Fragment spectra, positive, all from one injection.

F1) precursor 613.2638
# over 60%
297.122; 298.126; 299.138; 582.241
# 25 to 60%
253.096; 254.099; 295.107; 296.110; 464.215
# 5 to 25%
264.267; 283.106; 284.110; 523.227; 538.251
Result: Best ion formula, uncertain: C34H37N4O7+. RT 15.4 min.
Peak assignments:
- 523.227: C28H33N3O7+•
- 464.215: C26H30N3O5+
- 299.138: C17H19N2O3+
- 298.126: C14H20NO6+
- 297.122: C17H17N2O3+
- 296.110: C14H18NO6+
- 295.107: C17H15N2O3+
- 284.110: C13H18NO6+
- 283.106: C16H15N2O3+
- 254.099: C10H14N4O4+•
- 253.096: C15H13N2O2+

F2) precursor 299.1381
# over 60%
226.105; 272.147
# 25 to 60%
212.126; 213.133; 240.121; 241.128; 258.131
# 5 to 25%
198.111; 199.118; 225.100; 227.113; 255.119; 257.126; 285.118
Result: Best ion formula, uncertain: C17H19N2O3+. This scan alone may not settle the call. Some main peaks are unassigned, so the spectrum may be mixed. RT 15.4 min.

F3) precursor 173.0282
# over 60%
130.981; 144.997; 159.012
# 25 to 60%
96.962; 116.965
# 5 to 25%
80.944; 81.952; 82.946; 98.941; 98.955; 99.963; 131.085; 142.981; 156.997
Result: Reads as inorganic or metal-containing ion. This scan alone may not settle the call. RT 15.4 min.

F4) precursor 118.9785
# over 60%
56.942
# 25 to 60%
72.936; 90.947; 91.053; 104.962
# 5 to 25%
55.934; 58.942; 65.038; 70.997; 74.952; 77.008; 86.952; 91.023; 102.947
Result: Probably not a sample metabolite as such: iron adduct ion, FeC2H7O2+. RT 15.4 min.

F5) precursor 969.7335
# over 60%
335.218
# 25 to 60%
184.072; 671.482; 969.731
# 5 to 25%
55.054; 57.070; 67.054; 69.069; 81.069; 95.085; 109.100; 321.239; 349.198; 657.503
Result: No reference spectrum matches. No confident formula. By mass alone: 109.100 C8H13+, 95.085 C7H11+, 81.069 C6H9+, 69.069 C5H9+, 67.054 C5H7+, 57.070 C4H9+, 55.054 C4H7+. RT 15.4 min.

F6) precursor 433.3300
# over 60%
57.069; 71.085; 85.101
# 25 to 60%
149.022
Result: Ion C27H45O4+, likely [M+H]+ of C27H44O4; structure open. RT 15.4 min.
Ranked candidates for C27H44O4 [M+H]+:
- 14% CC(C)CCCCCCCOC(=O)c1ccccc1C(=O)OCCCCCCC(C)C
- 9% 2-O-decyl 1-O-nonyl benzene-1,2-dicarboxylate, CCCCCCCCCCOC(=O)c1ccccc1C(=O)OCCCCCCCCC
- 77% none of these
Peak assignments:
- 149.022: C8H5O3+
- 85.101: C6H13+
- 71.085: C5H11+
- 57.069: C4H9+

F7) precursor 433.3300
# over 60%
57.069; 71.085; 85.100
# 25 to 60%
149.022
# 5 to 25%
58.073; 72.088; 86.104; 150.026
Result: Ion C27H45O4+, likely [M+H]+ of C27H44O4; structure open. RT 15.4 min.
Ranked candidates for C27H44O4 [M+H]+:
- 14% CC(C)CCCCCCCOC(=O)c1ccccc1C(=O)OCCCCCCC(C)C
- 9% 2-O-decyl 1-O-nonyl benzene-1,2-dicarboxylate, CCCCCCCCCCOC(=O)c1ccccc1C(=O)OCCCCCCCCC
- 77% none of these
Peak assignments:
- 149.022: C8H5O3+
- 85.100: C6H13+
- 71.085: C5H11+
- 57.069: C4H9+

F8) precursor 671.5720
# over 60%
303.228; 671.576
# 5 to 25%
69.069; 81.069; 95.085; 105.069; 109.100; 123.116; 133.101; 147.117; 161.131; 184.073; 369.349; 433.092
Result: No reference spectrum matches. No confident formula. By mass alone: 161.131 C12H17+, 123.116 C9H15+, 109.100 C8H13+, 105.069 C8H9+, 95.085 C7H11+, 81.069 C6H9+, 69.069 C5H9+. RT 15.4 min.

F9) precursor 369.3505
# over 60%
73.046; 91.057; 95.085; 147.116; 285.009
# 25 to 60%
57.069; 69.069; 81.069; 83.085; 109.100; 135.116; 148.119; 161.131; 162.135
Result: The ion is C27H45+. This scan alone may not settle the call. RT 15.4 min.
Ranked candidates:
- 6% Cholesterol, CC(C)CCCC(C)C1CCC2C3CC=C4CC(O)CCC4(C)C3CCC12C as [M+H-H2O]+
- 4% Cholesta-3,5-diene, CC(C)CCCC(C)C1CCC2C3CC=C4C=CCCC4(C)C3CCC12C as [M+H]+
- 4% Cholestan-3-One, CC(C)CCCC(C)C1CCC2C3CCC4CC(=O)CCC4(C)C3CCC12C as [M+H-H2O]+
- 86% none of these
Peak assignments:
- 161.131: C12H17+
- 147.116: C11H15+
- 135.116: C10H15+
- 109.100: C8H13+
- 95.085: C7H11+
- 83.085: C6H11+
- 81.069: C6H9+
- 69.069: C5H9+
- 57.069: C4H9+

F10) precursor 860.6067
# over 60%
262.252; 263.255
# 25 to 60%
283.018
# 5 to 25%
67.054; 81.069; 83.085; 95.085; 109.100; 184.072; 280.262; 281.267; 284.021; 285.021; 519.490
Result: Likely the lipid Hex2Cer 34:2;O2 (C46H85NO13, [M+H]+). RT 15.5 min.
Peak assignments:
- 280.262: C18H34NO+
- 262.252: C18H32N+
- 184.072: C9H12O4+•
- 109.100: C8H13+
- 95.085: C7H11+
- 83.085: C6H11+
- 81.069: C6H9+
- 67.054: C5H7+

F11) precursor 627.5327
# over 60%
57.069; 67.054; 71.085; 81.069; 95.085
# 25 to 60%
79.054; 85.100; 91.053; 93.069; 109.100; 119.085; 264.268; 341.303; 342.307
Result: Best ion formula, uncertain: C41H71O4+. RT 15.5 min.
Peak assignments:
- 341.303: C21H41O3+
- 119.085: C9H11+
- 109.100: C8H13+
- 95.085: C7H11+
- 93.069: C7H9+
- 91.053: C7H7+
- 85.100: C6H13+
- 81.069: C6H9+
- 79.054: C6H7+
- 71.085: C5H11+
- 67.054: C5H7+
- 57.069: C4H9+

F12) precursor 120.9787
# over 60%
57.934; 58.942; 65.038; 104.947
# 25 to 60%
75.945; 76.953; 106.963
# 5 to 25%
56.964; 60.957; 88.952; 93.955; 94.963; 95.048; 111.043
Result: Reads as inorganic or metal-containing ion. RT 15.5 min.

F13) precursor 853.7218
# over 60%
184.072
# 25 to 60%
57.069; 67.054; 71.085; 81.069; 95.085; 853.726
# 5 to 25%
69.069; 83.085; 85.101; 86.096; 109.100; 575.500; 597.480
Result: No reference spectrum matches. No confident formula. By mass alone: 109.100 C8H13+, 95.085 C7H11+, 86.096 C5H12N+, 85.101 C6H13+, 83.085 C6H11+, 81.069 C6H9+, 71.085 C5H11+, 69.069 C5H9+, 67.054 C5H7+, 57.069 C4H9+. RT 15.5 min.

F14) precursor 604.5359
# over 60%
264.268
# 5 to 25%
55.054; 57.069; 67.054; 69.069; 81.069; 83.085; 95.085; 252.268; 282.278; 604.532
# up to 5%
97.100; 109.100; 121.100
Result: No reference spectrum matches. No confident formula. By mass alone: 95.085 C7H11+, 83.085 C6H11+, 81.069 C6H9+, 69.069 C5H9+, 67.054 C5H7+, 57.069 C4H9+, 55.054 C4H7+. RT 15.5 min.

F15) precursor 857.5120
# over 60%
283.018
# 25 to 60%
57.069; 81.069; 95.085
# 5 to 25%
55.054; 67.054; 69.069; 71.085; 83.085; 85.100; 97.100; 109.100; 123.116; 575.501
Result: Best ion formula, uncertain: C43H79NaO13P+. RT 15.5 min.
Peak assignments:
- 575.501: C37H67O4+
- 283.018: C6H13NaO9P+
- 123.116: C9H15+
- 109.100: C8H13+
- 97.100: C7H13+
- 95.085: C7H11+
- 85.100: C6H13+
- 83.085: C6H11+
- 81.069: C6H9+
- 71.085: C5H11+
- 69.069: C5H9+
- 67.054: C5H7+
- 57.069: C4H9+
- 55.054: C4H7+

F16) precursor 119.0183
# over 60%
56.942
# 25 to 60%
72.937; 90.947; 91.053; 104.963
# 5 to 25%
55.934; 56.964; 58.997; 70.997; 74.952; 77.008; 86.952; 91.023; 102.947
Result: Reads as inorganic or metal-containing ion. This scan alone may not settle the call. RT 15.5 min.

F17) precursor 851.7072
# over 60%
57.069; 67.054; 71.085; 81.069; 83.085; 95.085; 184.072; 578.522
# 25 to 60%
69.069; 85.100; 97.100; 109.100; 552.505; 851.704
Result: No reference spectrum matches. No confident formula. By mass alone: 109.100 C8H13+, 97.100 C7H13+, 95.085 C7H11+, 85.100 C6H13+, 83.085 C6H11+, 81.069 C6H9+, 71.085 C5H11+, 69.069 C5H9+, 67.054 C5H7+, 57.069 C4H9+. RT 15.5 min.

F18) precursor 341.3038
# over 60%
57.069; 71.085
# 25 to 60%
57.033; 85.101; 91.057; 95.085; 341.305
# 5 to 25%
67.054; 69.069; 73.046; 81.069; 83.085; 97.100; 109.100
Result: Likely the lipid MG 18:0 (C21H42O4, [M+H-H2O]+). RT 15.5 min.
Peak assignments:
- 341.305: precursor
- 109.100: C8H13+
- 97.100: C7H13+
- 95.085: C7H11+
- 85.101: C6H13+
- 83.085: C6H11+
- 81.069: C6H9+
- 71.085: C5H11+
- 69.069: C5H9+
- 67.054: C5H7+
- 57.069: C4H9+
- 57.033: C3H5O+

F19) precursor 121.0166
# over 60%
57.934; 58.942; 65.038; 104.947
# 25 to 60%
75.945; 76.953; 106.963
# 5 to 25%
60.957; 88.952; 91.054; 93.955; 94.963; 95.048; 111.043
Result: Reads as inorganic or metal-containing ion. RT 15.5 min.

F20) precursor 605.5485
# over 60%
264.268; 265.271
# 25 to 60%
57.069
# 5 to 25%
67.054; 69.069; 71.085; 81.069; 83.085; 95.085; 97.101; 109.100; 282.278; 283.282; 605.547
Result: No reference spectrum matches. No confident formula. By mass alone: 109.100 C8H13+, 97.101 C7H13+, 95.085 C7H11+, 83.085 C6H11+, 81.069 C6H9+, 71.085 C5H11+, 69.069 C5H9+, 67.054 C5H7+, 57.069 C4H9+. RT 15.5 min.

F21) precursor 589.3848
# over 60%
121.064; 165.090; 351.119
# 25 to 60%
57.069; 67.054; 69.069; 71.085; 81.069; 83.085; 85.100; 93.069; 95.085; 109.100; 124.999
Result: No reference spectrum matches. Candidate ion formulas, none certain: C31H58O8P+ 0.49. By mass alone: 121.064 C8H9O+, 109.100 C8H13+, 95.085 C7H11+, 93.069 C7H9+, 85.100 C6H13+, 83.085 C6H11+, 81.069 C6H9+, 71.085 C5H11+, 69.069 C5H9+, 67.054 C5H7+, 57.069 C4H9+. RT 15.5 min.

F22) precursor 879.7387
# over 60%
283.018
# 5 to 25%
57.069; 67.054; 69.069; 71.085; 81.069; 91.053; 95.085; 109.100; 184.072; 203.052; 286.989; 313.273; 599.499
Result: The ion is C55H100NaO6+. This scan alone may not settle the call. RT 15.5 min.

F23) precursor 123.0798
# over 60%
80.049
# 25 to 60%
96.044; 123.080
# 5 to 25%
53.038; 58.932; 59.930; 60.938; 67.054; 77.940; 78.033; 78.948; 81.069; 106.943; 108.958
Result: Best ion formula, uncertain: C8H11O+. Possibly formed in the source. RT 15.5 min.

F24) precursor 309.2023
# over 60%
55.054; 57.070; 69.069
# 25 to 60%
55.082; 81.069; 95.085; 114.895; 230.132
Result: Ion C16H30NaO4+, likely [M+Na]+ of C16H30O4; structure open. This scan alone may not settle the call. RT 15.5 min.
Peak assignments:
- 95.085: C7H11+
- 81.069: C6H9+
- 69.069: C5H9+
- 57.070: C4H9+
- 55.054: C4H7+

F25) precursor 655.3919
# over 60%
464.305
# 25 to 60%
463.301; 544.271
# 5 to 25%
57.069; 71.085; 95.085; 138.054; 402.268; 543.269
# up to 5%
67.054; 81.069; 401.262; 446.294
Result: Best ion formula, uncertain: C33H61NaO9P+. Another ion of the same compound would help confirm this. RT 15.5 min.

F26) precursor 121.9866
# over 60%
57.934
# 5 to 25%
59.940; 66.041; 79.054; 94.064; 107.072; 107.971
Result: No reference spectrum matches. No confident formula. RT 15.5 min.

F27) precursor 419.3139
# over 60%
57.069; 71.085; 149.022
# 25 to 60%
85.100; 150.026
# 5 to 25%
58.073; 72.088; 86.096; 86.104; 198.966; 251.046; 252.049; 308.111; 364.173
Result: [M+H]+ of C26H42O4; a weak lead is Diisononyl phthalate, CC(C)CCCCCCOC(=O)c1ccccc1C(=O)OCCCCCCC(C)C or something close to it. RT 15.6 min.
Ranked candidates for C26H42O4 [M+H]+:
- 37% Diisononyl phthalate, CC(C)CCCCCCOC(=O)c1ccccc1C(=O)OCCCCCCC(C)C
- 9% Bis(3,5,5-trimethylhexyl) phthalate, CC(CCOC(=O)c1ccccc1C(=O)OCCC(C)CC(C)(C)C)CC(C)(C)C
- 6% CC(C)CCCCCCCOC(=O)c1ccccc1C(=O)OCCCCCC(C)C
- 3% Dinonyl phthalate, CCCCCCCCCOC(=O)c1ccccc1C(=O)OCCCCCCCCC
- 3% bis(2,6-dimethylheptyl) benzene-1,2-dicarboxylate, CC(C)CCCC(C)COC(=O)c1ccccc1C(=O)OCC(C)CCCC(C)C
- 42% none of these
Peak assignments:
- 149.022: C8H5O3+
- 85.100: C6H13+
- 71.085: C5H11+
- 57.069: C4H9+

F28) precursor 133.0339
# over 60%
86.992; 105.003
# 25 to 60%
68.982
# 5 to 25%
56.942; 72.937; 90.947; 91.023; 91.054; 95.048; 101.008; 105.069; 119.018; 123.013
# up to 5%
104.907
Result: Probably not a sample metabolite as such: magnesium adduct ion, MgC3H9O4+. RT 15.6 min.

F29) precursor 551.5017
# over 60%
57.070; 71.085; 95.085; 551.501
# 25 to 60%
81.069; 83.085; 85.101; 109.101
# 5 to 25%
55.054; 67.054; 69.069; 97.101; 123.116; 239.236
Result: Best ion formula, uncertain: C35H67O4+. RT 15.6 min.
Peak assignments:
- 551.501: precursor
- 239.236: C16H31O+
- 123.116: C9H15+
- 109.101: C8H13+
- 97.101: C7H13+
- 95.085: C7H11+
- 85.101: C6H13+
- 83.085: C6H11+
- 81.069: C6H9+
- 71.085: C5H11+
- 69.069: C5H9+
- 67.054: C5H7+
- 57.070: C4H9+
- 55.054: C4H7+

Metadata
Source: Homo sapiens
MS platform: Orbitrap Fusion Lumos
Run details: extract: cold ethanol protein precipitation; method: C18 HSS T3, positive mode; material: plasma (NIST SRM 1950)
Title: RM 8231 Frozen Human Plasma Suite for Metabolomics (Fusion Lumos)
